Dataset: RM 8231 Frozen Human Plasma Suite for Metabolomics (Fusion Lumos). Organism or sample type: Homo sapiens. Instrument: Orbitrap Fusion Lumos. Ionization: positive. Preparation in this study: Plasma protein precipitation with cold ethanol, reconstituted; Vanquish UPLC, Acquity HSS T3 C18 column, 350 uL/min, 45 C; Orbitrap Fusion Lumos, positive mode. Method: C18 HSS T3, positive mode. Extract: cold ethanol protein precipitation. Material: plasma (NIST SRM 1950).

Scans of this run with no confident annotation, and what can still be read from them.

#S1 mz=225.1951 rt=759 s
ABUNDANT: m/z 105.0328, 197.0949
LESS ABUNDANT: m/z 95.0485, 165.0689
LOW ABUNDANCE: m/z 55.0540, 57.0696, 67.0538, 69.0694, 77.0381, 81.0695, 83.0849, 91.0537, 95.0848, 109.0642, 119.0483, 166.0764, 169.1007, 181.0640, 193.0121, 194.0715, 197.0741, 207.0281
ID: The ion is C13H25N2O+. This scan alone may not settle the call. Some main peaks are unassigned, so the spectrum may be mixed.

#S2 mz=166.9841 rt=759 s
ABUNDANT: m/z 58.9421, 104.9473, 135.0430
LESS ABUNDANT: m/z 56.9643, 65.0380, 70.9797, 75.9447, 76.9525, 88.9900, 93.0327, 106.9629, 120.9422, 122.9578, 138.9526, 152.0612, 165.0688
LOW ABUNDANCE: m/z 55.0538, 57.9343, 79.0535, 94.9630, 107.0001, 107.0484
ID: Reads as nickel adduct ion (NiC3H9O4+). Estimated probability 0.76.

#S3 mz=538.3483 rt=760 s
ABUNDANT: m/z 104.1062 [C5H14NO+], 184.0724 [C5H15NO4P+]
LESS ABUNDANT: m/z 85.0277 [C4H5O2+], 86.0957 [C5H12N+]
LOW ABUNDANCE: m/z 57.0692, 60.0803 [C3H10N+], 65.8969, 71.0723, 83.0849, 124.9989 [C2H6O4P+], 131.0485 [C9H7O+], 240.1377, 258.1075, 264.2676, 298.1396, 343.1920, 368.1989, 520.3359 [C26H51NO7P+ (H2O lost)], 527.7288, 538.3480 [C26H53NO8P+ precursor]
ID: Probably LPC 18:1;O, C26H52NO8P, as [M+H]+. Estimated probability 0.90.

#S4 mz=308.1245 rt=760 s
ABUNDANT: m/z 57.0693 [C4H9+], 308.1243 [C17H19NNaO3+ precursor]
LESS ABUNDANT: m/z 207.1115, 224.1381
LOW ABUNDANCE: m/z 81.0693, 102.0902 [C5H12NO+], 123.0543, 234.1231, 291.1737
ID: [M+Na]+ of C17H19NO3, probably Piperine, O=C(C=CC=Cc1ccc2c(c1)OCO2)N1CCCCC1. Estimated probability 0.80.
Candidates for C17H19NO3 [M+Na]+, with the chance of each: Piperine, O=C(C=CC=Cc1ccc2c(c1)OCO2)N1CCCCC1: 80%; other: 20%

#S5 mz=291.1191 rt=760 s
ABUNDANT: m/z 291.1197 [C14H20NaO5+ precursor]
LESS ABUNDANT: m/z 57.0696 [C4H9+], 67.0536 [C5H7+], 81.0692 [C6H9+], 91.0533 [C7H7+], 93.0694 [C7H9+], 95.0846 [C7H11+], 105.0688 [C8H9+], 107.0847 [C8H11+], 109.1004 [C8H13+], 119.0847 [C9H11+], 121.0273 [C7H5O2+], 121.1001 [C9H13+], 159.1155 [C12H15+]
LOW ABUNDANCE: m/z 79.0535 [C6H7+], 135.0790 [C9H11O+], 149.0944 [C10H13O+], 149.1310 [C11H17+], 184.1488, 217.0495, 217.0845 [C13H13O3+ (CH7NaO2 lost)], 273.1096
ID: Best ion formula, uncertain: C14H20NaO5+. Estimated probability 0.72.

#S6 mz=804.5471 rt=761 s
ABUNDANT: m/z 86.0958 [C5H12N+], 146.9809 [C2H5NaO4P+], 184.0724
LESS ABUNDANT: m/z 623.4888
LOW ABUNDANCE: m/z 56.0492, 57.0695 [C4H9+], 67.0537 [C5H7+], 71.0724, 71.0850 [C5H11+], 81.0693 [C6H9+], 85.1004 [C6H13+], 87.0991, 91.0536 [C7H7+], 95.0848 [C7H11+], 124.9990, 147.9844, 148.9852, 313.2720, 314.2758, 601.5072, 622.4854, 747.4806
ID: Best ion formula, uncertain: C44H80NNaO8P+. Estimated probability 0.88.

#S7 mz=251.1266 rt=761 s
ABUNDANT: m/z 209.1160 [C12H17O3+ (C2H2O lost)]
LESS ABUNDANT: m/z 57.0694 [C4H9+], 59.0487 [C3H7O+], 67.0536 [C5H7+], 69.0695 [C5H9+], 81.0691 [C6H9+], 93.0691 [C7H9+], 95.0482 [C6H7O+], 95.0846 [C7H11+], 105.0692 [C8H9+], 107.0845 [C8H11+], 109.1001 [C8H13+], 121.1001 [C9H13+], 123.0795 [C8H11O+], 135.0797 [C9H11O+], 139.0381 [C7H7O3+], 140.9991, 153.0537 [C8H9O3+ (C6H10O lost)], 167.0846 [C13H11+ (CH8O4 lost)], 178.0764 [C14H10+•], 195.0794, 219.0454
ID: Ion C14H19O4+, likely [M+H]+ of C14H18O4; structure open. Estimated probability 0.82.

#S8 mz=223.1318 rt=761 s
ABUNDANT: m/z 57.0694 [C4H9+], 69.0693 [C5H9+], 73.0642 [C4H9O+], 81.0691 [C6H9+], 93.0691 [C7H9+], 95.0850 [C7H11+], 107.0847 [C8H11+], 121.1000 [C9H13+], 135.0431 [C8H7O2+ (C5H12O lost)], 135.1160 [C10H15+ (C3H4O3 lost)], 167.0844, 209.0103, 223.1313 [C13H19O3+ precursor]
LESS ABUNDANT: m/z 55.0538 [C4H7+], 67.0536 [C5H7+], 79.0534 [C6H7+], 109.1003 [C8H13+], 111.0795 [C7H11O+], 153.0535 [C8H9O3+ (C5H10 lost)], 167.0687 [C9H11O3+ (C4H8 lost)], 195.0797, 211.0270
ID: Ion C13H19O3+, likely [M+H]+ of C13H18O3; structure open. Estimated probability 0.75.

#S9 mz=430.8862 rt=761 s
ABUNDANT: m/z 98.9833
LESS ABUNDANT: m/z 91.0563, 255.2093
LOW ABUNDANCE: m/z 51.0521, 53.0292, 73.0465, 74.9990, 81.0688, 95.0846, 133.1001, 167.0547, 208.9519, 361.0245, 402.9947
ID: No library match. Formula: undetermined. Low-mass fragments fit 167.0547 C6H7N4O2+, 133.1001 C10H13+.

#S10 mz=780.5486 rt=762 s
ABUNDANT: m/z 146.9809 [C2H5NaO4P+]
LESS ABUNDANT: m/z 86.0958 [C5H12N+], 575.5006 [C37H67O4+], 597.4824
LOW ABUNDANCE: m/z 55.0539, 57.0695 [C4H9+], 67.0538 [C5H7+], 69.0694, 71.0725, 71.0850 [C5H11+], 81.0693 [C6H9+], 83.0850, 85.1006, 93.0693, 95.0849 [C7H11+], 97.1005, 109.1005 [C8H13+], 123.1161, 164.9914, 465.2352, 721.4728 [C39H71NaO8P+ (C3H9N lost)], 780.5461 [C42H80NNaO8P+ precursor]
ID: Ion C42H80NNaO8P+, likely [M+Na]+ of C42H80NO8P; structure open. Estimated probability 0.82.

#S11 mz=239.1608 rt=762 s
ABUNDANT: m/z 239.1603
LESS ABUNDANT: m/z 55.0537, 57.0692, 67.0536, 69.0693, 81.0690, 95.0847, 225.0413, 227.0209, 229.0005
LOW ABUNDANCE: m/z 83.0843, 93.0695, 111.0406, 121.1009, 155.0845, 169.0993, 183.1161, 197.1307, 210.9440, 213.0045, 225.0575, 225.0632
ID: Best ion formula, uncertain: C12H24NaO3+. This scan alone may not settle the call.

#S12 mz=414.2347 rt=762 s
ABUNDANT: m/z 414.2348 [C21H33N3NaO4+ precursor]
LESS ABUNDANT: m/z 73.0461, 76.0386 [C2H6NO2+], 91.0566, 201.1624 [C15H21+], 215.1789, 319.1933, 337.2039, 339.2671, 344.9743, 396.2235 [C21H31N3NaO3+ (H2O lost)]
LOW ABUNDANCE: m/z 81.0691 [C6H9+], 86.0956 [C5H12N+], 119.0846 [C9H11+], 121.0997 [C9H13+], 133.1001 [C10H13+], 135.1162 [C10H15+], 147.1160 [C11H15+], 158.0804 [C7H12NO3+], 175.1474 [C13H19+], 321.2550, 329.1690 [C18H26NaO4+ (C3H7N3 lost)]
ID: Best ion formula, uncertain: C21H33N3NaO4+. This ion alone may not settle the call. Estimated probability 0.73.

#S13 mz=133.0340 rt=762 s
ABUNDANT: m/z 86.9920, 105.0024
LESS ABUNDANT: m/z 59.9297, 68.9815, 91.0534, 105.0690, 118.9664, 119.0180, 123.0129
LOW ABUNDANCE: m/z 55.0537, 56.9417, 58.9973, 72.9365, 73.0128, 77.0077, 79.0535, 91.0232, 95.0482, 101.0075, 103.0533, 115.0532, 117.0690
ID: Reads as magnesium adduct ion (MgC3H9O4+). Estimated probability 0.97.

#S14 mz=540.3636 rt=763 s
ABUNDANT: m/z 85.0276 [C4H5O2+], 104.1062 [C5H14NO+], 184.0724 [C5H15NO4P+]
LESS ABUNDANT: m/z 60.0803 [C3H10N+], 86.0957 [C5H12N+], 540.3654 [C26H55NO8P+ precursor]
LOW ABUNDANCE: m/z 57.0694, 71.0849, 83.0848, 95.0847, 124.9989 [C2H6O4P+], 144.1010, 258.1092, 339.2890, 481.4250, 522.3549
ID: Tentatively the lipid LPC 18:0;O (C26H54NO8P, [M+H]+). Estimated probability 0.65.

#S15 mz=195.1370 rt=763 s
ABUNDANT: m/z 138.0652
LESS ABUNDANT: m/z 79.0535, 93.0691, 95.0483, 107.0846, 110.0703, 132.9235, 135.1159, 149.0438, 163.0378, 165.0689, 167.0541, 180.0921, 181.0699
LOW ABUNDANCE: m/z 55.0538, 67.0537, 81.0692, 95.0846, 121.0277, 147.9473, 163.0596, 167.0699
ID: The ion is C12H19O2+. Some main peaks are unassigned, so the spectrum may be mixed.
